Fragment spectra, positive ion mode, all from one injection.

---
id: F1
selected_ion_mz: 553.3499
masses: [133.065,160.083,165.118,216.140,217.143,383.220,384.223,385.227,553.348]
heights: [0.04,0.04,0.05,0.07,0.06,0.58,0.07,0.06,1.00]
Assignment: Ion C32H50NaO6+, likely [M+Na]+ of C32H50O6; structure open. Another ion of the same compound would help confirm this. Retention 10.1 min.
Assigned peaks: 553.348 C32H50NaO6+ (precursor); 217.143 C11H21O4+; 133.065 C9H9O+

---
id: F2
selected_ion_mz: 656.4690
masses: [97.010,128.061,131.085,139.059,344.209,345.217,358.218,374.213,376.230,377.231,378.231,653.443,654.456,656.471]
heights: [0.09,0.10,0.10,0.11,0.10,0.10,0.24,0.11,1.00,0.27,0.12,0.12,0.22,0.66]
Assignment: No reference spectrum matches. Formula: undetermined. Small ions: 131.085 C10H11+. Retention 10.2 min.

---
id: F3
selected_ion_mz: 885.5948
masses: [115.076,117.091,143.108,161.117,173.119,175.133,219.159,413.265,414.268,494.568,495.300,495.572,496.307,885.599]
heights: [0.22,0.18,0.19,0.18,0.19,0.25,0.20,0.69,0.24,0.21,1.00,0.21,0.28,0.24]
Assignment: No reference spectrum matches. Formula: undetermined. Small ions: 117.091 C6H13O2+, 115.076 C6H11O2+. Retention 10.0 min.

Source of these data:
Source: Cyanobacteria
MS platform: maXis
Study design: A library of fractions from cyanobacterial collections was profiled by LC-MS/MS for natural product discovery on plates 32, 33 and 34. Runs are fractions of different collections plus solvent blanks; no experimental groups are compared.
Dataset: Cyanobacteria Plate 32 33 34
MassIVE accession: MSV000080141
